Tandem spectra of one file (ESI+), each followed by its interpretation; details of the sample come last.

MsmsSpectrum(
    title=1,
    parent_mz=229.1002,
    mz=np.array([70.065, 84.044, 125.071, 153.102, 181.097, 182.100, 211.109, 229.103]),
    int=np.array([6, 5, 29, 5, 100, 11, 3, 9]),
    ann=["C4H8N+", "C4H6NO+", "C6H9N2O+", "C8H13N2O+ (loss of C2H4OS)", "C9H13N2O2+ (loss of CH4S)", "", "", "C10H17N2O2S+ precursor"]
)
Tentatively cyclo(methionylpropyl), CSCCC1NC(=O)C2CCCN2C1=O or a related isomer (C10H16N2O2S, [M+H]+). Estimated probability 0.60. Eluted at 1.1 min.
Possible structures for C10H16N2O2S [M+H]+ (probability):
- cyclo(methionylpropyl), CSCCC1NC(=O)C2CCCN2C1=O 60%
- something else 40%

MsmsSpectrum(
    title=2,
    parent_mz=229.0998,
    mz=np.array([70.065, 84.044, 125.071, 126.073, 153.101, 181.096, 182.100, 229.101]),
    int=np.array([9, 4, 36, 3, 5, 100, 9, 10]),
    ann=["C4H8N+", "", "C6H9N2O+", "", "C8H13N2O+ (loss of C2H4OS)", "C9H13N2O2+ (loss of CH4S)", "", "C10H17N2O2S+ precursor"]
)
Tentatively cyclo(methionylpropyl), CSCCC1NC(=O)C2CCCN2C1=O or a related isomer (C10H16N2O2S, [M+H]+). Estimated probability 0.60. Eluted at 1.5 min.
Possible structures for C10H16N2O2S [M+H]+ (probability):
- cyclo(methionylpropyl), CSCCC1NC(=O)C2CCCN2C1=O 60%
- something else 40%

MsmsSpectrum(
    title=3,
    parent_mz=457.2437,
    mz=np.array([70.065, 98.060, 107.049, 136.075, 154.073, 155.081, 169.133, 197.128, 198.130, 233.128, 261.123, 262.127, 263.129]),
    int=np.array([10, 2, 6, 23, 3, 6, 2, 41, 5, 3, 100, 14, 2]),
    ann=["C4H8N+", "", "C7H7O+", "C8H10NO+", "", "C7H11N2O2+", "", "C10H17N2O2+", "", "", "C14H17N2O3+", "", ""]
)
Tentatively Mabetailiamide, CC(C)C1NC(=O)C2CCCN2C(=O)C(Cc2ccc(O)cc2)NC(=O)C2CCCN2C1=O or a related isomer (C24H32N4O5, [M+H]+). Likely class: Carboxylic acids and derivatives. Estimated probability 0.60. Eluted at 1.7 min.
Possible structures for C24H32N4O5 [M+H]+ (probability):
- Mabetailiamide, CC(C)C1NC(=O)C2CCCN2C(=O)C(Cc2ccc(O)cc2)NC(=O)C2CCCN2C1=O 60%
- something else 40%

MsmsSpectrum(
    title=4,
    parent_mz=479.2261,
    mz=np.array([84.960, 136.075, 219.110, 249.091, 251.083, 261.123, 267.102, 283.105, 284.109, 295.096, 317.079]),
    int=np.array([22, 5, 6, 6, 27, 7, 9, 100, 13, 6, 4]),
    ann=["", "C8H10NO+", "", "C17H13O2+", "", "", "C17H15O3+", "", "", "", "C18H14NaO4+"]
)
Tentatively Mabetailiamide, CC(C)C1NC(=O)C2CCCN2C(=O)C(Cc2ccc(O)cc2)NC(=O)C2CCCN2C1=O or a related isomer (C24H32N4O5, [M+Na]+). Another ion of the same compound would help confirm this. Estimated probability 0.50. Eluted at 2.0 min.

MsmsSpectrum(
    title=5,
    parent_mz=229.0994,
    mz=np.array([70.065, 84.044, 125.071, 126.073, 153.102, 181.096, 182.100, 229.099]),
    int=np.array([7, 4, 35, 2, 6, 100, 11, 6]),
    ann=["C4H8N+", "", "C6H9N2O+", "", "C8H13N2O+ (loss of C2H4OS)", "C9H13N2O2+ (loss of CH4S)", "", "C10H17N2O2S+ precursor"]
)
Tentatively cyclo(methionylpropyl), CSCCC1NC(=O)C2CCCN2C1=O or a related isomer (C10H16N2O2S, [M+H]+). Estimated probability 0.60. Eluted at 2.8 min.
Possible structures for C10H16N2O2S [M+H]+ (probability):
- cyclo(methionylpropyl), CSCCC1NC(=O)C2CCCN2C1=O 60%
- something else 40%

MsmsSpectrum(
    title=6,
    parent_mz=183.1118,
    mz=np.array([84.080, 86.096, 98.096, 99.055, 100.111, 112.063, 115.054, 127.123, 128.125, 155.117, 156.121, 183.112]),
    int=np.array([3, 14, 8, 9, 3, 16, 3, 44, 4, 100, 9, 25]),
    ann=["", "C5H12N+ (loss of C4H3NO2)", "C6H12N+ (loss of C3H3NO2)", "C4H7N2O+ (loss of C5H8O)", "", "", "", "C7H15N2+ (loss of C2O2)", "", "C8H15N2O+ (loss of CO)", "", "C9H15N2O2+ precursor"]
)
C9H15N2O2+; most likely C9H14N2O2 as [M+H]+. No structure assigned. Estimated probability 0.78. Eluted at 3.3 min.
Possible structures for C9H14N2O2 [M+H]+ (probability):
- Cyclo(dehydroala-Leu), C=C1NC(=O)C(CC(C)C)NC1=O 25%
- Brevibactin B, CC=C1NC(=O)C(C(C)C)NC1=O 4%
- something else 71%

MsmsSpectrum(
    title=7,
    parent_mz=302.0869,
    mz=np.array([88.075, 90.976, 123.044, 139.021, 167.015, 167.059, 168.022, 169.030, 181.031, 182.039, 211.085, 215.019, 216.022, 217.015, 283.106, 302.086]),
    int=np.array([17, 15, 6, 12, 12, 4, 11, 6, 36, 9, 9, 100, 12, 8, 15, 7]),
    ann=["C4H10NO+", "", "C7H7O2+", "C7H7OS+", "C8H7O2S+", "", "", "C8H9O2S+", "C9H9O2S+", "", "", "C9H11O2S2+ (loss of C4H9NO)", "", "C12H9S2+ (loss of CH11NO3)", "", "C13H20NO3S2+ precursor"]
)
C13H20NO3S2+; most likely C13H19NO3S2 as [M+H]+. No structure assigned. Estimated probability 0.73. Eluted at 3.4 min.

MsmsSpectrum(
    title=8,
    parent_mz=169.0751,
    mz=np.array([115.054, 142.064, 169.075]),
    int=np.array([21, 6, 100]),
    ann=["C9H7+ (loss of C2H2N2)", "C10H8N+ (loss of HCN)", "C11H9N2+ precursor"]
)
[M+H]+ of C11H8N2; best candidate, uncertain: Norharman, c1ccc2c(c1)[nH]c1cnccc12. Estimated probability 0.54. Eluted at 3.7 min.
Possible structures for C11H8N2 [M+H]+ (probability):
- Norharman, c1ccc2c(c1)[nH]c1cnccc12 54%
- 5-Carboline, c1ccc2c(c1)[nH]c1ccncc12 4%
- something else 42%

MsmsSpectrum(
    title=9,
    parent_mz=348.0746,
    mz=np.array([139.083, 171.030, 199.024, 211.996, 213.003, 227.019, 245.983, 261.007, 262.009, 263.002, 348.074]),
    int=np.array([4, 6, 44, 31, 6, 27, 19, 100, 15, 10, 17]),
    ann=["", "C8H11S2+", "C9H11OS2+", "", "C9H9O2S2+", "C10H11O2S2+", "", "C10H13O2S3+ (loss of C4H9NO)", "", "C13H11S3+ (loss of CH11NO3)", "C14H22NO3S3+ precursor"]
)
Best ion formula, uncertain: C14H22NO3S3+. Estimated probability 0.87. Eluted at 4.1 min.

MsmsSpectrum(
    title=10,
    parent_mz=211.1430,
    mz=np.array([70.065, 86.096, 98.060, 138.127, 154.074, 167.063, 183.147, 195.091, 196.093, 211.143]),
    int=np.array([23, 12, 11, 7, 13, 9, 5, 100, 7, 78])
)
Ion formula C11H19N2O2+; adduct and structure open. Eluted at 4.4 min.

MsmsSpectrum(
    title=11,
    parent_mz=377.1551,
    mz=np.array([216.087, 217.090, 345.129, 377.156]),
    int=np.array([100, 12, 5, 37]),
    ann=["", "", "C15H17N6O4+ (loss of CH4O)", "C16H21N6O5+ precursor"]
)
C16H21N6O5+; most likely C16H20N6O5 as [M+H]+. No structure assigned. Estimated probability 0.75. Eluted at 4.4 min.
Possible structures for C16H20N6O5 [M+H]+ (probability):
- COC(=O)NC(CCc1c(C)nc2n(C)c3nc[nH]c3c(=O)n12)C(=O)OC 48%
- something else 52%

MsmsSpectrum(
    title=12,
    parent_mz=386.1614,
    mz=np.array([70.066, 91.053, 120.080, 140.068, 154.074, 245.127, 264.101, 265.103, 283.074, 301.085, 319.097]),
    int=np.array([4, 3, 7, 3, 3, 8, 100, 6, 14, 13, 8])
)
Unknown. Eluted at 4.6 min.

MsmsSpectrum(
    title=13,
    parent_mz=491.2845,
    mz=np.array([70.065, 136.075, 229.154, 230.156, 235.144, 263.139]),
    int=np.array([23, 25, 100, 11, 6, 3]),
    ann=["C4H8N+", "C8H10NO+", "C11H21N2O3+", "", "C13H19N2O2+", ""]
)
Tentatively tyrosyl-l-valyl-l-prolyl-l-leucine, CC(C)CC(NC(=O)C1CCCN1C(=O)C(NC(=O)C(N)Cc1ccc(O)cc1)C(C)C)C(=O)O or a related isomer (C25H38N4O6, [M+H]+). Estimated probability 0.52. Eluted at 4.8 min.
Possible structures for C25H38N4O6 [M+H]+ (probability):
- tyrosyl-l-valyl-l-prolyl-l-leucine, CC(C)CC(NC(=O)C1CCCN1C(=O)C(NC(=O)C(N)Cc1ccc(O)cc1)C(C)C)C(=O)O 40%
- CCC(C)C(NC(=O)C1CCCN1C(=O)C(NC(=O)C(N)Cc1ccc(O)cc1)C(C)C)C(=O)O (in silico) 4%
- something else 56%

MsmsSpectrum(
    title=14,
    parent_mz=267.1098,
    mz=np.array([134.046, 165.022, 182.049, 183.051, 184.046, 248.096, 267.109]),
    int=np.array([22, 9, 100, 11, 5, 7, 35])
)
[M+H]+ of C11H15N5OS; best candidate, uncertain: CSc1nc(NCC=C(C)CO)c2[nH]cnc2n1. What was isolated is the M+1 isotope of that ion. Estimated probability 0.66. Eluted at 4.8 min.

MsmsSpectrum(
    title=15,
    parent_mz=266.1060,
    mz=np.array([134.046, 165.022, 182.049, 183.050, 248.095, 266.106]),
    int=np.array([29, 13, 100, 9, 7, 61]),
    ann=["C5H4N5+", "C6H5N4S+ (*c1nc(SC)nc2nc[nH]c12)", "C6H8N5S+ (*Nc1nc(SC)nc2nc[nH]c12)", "", "C11H14N5S+ (loss of H2O)", "C11H16N5OS+ precursor"]
)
Likely CSc1nc(NCC=C(C)CO)c2[nH]cnc2n1 (C11H15N5OS, [M+H]+). Estimated probability 0.73. Eluted at 4.8 min.
Possible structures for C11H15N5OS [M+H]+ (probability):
- CSc1nc(NCC=C(C)CO)c2[nH]cnc2n1 73%
- something else 27%

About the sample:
Organism or sample type: Burkholderia
Acquired on: impact
Treatment: untreated control
Extract: ethyl acetate
Time: 24 h
Medium: LB
Strain: Burkholderia cenocepacia J2315
Data set: Burkholderia trimethoprim LB
Tags: Burkholderia, Trimethoprim
MassIVE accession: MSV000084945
